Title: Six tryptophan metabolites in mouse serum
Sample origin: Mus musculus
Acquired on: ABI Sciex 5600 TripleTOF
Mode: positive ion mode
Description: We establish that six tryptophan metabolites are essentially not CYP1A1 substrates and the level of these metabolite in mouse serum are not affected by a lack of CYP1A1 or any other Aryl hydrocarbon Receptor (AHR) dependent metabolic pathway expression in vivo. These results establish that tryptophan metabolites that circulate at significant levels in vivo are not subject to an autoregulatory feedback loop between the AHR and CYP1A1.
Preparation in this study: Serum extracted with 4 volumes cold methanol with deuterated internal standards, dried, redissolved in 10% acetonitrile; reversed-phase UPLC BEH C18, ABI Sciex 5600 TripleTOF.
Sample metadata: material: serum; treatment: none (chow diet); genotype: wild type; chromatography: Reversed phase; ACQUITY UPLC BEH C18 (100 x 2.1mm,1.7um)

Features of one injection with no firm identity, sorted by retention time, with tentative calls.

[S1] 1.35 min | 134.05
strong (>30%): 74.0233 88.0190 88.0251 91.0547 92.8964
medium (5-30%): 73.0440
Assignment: Reads as inorganic or metal-containing ion. This scan alone may not settle the call. (p = 0.78)

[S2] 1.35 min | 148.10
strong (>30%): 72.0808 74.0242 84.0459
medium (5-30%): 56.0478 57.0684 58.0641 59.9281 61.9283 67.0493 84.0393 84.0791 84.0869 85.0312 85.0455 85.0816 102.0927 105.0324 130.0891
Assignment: Reads as inorganic or metal-containing ion. This scan alone may not settle the call. (p = 0.78)

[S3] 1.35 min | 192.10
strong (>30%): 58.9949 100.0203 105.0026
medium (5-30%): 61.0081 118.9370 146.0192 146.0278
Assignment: Reads as inorganic or metal-containing ion. This scan alone may not settle the call. (p = 0.78)

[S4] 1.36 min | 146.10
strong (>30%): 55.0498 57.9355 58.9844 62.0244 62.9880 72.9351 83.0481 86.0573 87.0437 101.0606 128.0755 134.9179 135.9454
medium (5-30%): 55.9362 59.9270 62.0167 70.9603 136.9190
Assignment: Reads as inorganic or metal-containing ion. This scan alone may not settle the call. (p = 0.78)

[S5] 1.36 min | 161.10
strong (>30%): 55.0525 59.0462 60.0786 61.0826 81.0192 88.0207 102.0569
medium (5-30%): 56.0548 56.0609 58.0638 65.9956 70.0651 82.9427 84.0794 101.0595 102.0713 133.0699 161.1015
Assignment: Reads as inorganic or metal-containing ion. This scan alone may not settle the call. (p = 0.78)

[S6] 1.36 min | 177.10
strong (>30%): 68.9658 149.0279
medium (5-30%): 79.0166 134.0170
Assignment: Reads as inorganic or metal-containing ion. This scan alone may not settle the call. (p = 0.78)

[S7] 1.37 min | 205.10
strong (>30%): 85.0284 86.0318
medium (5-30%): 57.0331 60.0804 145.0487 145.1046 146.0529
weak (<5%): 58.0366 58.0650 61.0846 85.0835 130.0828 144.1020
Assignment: Reads as inorganic or metal-containing ion. This scan alone may not settle the call. (p = 0.78)

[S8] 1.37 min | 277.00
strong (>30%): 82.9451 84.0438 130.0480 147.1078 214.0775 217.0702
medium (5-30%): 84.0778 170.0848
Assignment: Reads as inorganic or metal-containing ion. This scan alone may not settle the call. (p = 0.78)

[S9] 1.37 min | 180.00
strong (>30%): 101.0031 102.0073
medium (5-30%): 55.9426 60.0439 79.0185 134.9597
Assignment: Reads as inorganic or metal-containing ion. This scan alone may not settle the call. (p = 0.78)

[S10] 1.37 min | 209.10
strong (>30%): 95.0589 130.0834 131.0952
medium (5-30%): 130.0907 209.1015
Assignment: Reads as inorganic or metal-containing ion. This scan alone may not settle the call. (p = 0.78)

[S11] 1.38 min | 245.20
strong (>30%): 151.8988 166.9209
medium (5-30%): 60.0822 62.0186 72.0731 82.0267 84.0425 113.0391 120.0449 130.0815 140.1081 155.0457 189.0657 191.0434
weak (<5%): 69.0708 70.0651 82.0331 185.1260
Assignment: Reads as inorganic or metal-containing ion. This scan alone may not settle the call. (p = 0.78)

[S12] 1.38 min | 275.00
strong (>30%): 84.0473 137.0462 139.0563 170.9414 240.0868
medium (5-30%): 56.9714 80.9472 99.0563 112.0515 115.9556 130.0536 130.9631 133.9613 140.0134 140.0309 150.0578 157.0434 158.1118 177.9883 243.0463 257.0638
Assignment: Reads as inorganic or metal-containing ion. This scan alone may not settle the call. (p = 0.78)

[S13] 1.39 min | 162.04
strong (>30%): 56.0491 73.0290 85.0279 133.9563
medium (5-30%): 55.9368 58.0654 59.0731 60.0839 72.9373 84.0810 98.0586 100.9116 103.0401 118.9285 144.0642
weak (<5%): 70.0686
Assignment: Fragments with one fitting formula: 58.0654 C3H8N+, 56.0491 C3H6N+.

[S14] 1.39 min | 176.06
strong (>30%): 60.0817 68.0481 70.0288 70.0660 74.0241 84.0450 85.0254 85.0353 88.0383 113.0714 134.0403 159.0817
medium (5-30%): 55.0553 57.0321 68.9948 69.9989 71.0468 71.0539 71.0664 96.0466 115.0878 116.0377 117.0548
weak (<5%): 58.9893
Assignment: Reads as inorganic or metal-containing ion. This scan alone may not settle the call. (p = 0.78)

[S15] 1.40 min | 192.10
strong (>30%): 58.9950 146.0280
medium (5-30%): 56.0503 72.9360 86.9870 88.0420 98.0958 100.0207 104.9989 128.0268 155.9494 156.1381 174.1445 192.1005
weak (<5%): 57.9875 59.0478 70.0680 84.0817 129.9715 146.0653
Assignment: Reads as inorganic or metal-containing ion. This scan alone may not settle the call. (p = 0.78)

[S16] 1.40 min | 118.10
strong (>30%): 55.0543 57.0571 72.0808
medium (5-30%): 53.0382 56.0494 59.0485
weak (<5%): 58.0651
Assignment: Not annotated.
